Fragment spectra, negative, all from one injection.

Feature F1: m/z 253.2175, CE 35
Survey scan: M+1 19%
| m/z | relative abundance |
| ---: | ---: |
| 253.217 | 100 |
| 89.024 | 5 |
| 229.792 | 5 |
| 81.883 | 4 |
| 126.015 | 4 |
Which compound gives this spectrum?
Best ion formula, uncertain: C16H29O2-. It comes off at 434 s.

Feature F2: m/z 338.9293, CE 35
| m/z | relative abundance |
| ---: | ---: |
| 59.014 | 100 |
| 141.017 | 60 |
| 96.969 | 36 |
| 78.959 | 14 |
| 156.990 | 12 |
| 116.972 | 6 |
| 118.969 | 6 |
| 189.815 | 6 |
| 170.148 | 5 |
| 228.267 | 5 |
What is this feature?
Reads as salt cluster ion (C5H10O10PK2-). The spectrum may be mixed. It comes off at 435 s.

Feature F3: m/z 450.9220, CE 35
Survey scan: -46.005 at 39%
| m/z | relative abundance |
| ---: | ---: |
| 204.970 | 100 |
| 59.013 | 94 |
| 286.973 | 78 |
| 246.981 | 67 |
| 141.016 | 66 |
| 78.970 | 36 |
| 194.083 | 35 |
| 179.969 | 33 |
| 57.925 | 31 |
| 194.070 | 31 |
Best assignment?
Likely inorganic or metal-containing ion. It comes off at 435 s.

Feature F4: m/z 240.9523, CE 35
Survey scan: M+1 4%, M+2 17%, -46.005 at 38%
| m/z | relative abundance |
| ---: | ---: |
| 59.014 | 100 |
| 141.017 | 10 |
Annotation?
Reads as salt cluster ion (C5H7O6K2-). It comes off at 433 s.

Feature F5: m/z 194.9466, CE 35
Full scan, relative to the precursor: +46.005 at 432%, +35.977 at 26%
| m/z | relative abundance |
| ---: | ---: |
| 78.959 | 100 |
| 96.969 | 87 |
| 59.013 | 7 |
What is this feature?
Reads as salt cluster ion (C2H5O6PK-). It comes off at 430 s.

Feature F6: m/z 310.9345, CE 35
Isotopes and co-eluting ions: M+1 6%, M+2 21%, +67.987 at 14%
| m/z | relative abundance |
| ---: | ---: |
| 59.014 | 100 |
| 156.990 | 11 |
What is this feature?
Reads as salt cluster ion (C4H10O9PK2-). It comes off at 433 s.

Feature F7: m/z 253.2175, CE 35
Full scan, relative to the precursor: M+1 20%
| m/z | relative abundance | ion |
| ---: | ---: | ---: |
| 253.217 | 100 | C16H29O2- precursor |
| 59.013 | 16 | C2H3O2- |
| 235.841 | 4 |  |
| 207.849 | 4 |  |
Annotation?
Likely formula C16H30O2 ([M-H]-, ion C16H29O2-). It comes off at 428 s.
Candidates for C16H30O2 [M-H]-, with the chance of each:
- 11Z-Tetradecenyl acetate, CCC=CCCCCCCCCCCOC(C)=O 0.25
- 12-methyltridec-11-enyl acetate, CC(=O)OCCCCCCCCCCC=C(C)C 0.04
- 7Z-Tetradecenyl acetate, CCCCCCC=CCCCCCCOC(C)=O 0.03
- none of these 0.68

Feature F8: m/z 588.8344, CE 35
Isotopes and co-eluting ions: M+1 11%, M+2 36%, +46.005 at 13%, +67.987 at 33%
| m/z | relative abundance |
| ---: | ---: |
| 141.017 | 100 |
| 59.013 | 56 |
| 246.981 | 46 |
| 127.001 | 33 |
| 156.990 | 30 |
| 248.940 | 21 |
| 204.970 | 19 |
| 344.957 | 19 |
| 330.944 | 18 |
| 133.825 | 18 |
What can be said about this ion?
Reads as salt cluster ion (C8H9O16ClNa5K2-). It comes off at 433 s.

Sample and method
Species: Vibrio cholerae
Mass spectrometer: Thermo Fusion Orbitrap
Study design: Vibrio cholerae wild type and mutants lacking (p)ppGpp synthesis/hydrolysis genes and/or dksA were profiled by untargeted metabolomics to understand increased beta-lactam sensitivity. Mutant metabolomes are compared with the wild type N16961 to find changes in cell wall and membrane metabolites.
Run details: material: bacterial cells; strain: N16961 background; method: hilic neg; sample source: Bacterial origin; factor: mutanat
Study: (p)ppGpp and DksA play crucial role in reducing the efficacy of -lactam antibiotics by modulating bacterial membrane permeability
